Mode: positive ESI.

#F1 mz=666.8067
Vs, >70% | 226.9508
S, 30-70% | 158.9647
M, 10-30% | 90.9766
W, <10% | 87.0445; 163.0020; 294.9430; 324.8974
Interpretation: Likely inorganic or metal-containing ion. RT = 697 s

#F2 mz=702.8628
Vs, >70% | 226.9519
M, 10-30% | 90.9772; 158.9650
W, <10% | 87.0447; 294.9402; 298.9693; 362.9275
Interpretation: Probably not a sample metabolite as such: salt cluster ion, C7H14O21P2Na9+. A better scan would help confirm this. RT = 707 s

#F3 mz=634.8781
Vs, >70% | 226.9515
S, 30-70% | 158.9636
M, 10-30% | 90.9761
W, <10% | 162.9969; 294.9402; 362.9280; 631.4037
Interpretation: Likely inorganic or metal-containing ion. RT = 715 s

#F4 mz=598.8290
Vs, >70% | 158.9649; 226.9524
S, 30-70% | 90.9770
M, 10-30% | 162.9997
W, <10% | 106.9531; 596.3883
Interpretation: Likely inorganic or metal-containing ion. RT = 716 s

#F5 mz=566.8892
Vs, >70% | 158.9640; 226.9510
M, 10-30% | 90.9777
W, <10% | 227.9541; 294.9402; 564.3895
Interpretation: Likely inorganic or metal-containing ion. RT = 718 s

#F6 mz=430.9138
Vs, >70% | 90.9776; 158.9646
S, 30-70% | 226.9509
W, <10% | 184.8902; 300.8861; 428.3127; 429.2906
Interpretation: Probably not a sample metabolite as such: salt cluster ion, C6H6O12Na7+. RT = 727 s

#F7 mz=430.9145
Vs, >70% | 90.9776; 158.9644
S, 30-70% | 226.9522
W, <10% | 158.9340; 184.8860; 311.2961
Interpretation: Probably not a sample metabolite as such: salt cluster ion, C6H6O12Na7+. RT = 734 s

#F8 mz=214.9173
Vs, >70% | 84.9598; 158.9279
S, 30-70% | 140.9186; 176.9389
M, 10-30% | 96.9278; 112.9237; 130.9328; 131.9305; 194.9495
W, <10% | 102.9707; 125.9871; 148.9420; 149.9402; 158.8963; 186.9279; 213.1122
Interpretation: Likely inorganic or metal-containing ion. RT = 742 s

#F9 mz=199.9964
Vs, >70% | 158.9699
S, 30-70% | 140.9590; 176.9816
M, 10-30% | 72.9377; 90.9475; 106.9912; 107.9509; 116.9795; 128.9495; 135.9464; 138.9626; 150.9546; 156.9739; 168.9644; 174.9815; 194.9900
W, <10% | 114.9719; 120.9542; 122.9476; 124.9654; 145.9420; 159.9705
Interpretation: Likely inorganic or metal-containing ion. RT = 749 s

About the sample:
MS platform: maXis
Run type: blank
Method: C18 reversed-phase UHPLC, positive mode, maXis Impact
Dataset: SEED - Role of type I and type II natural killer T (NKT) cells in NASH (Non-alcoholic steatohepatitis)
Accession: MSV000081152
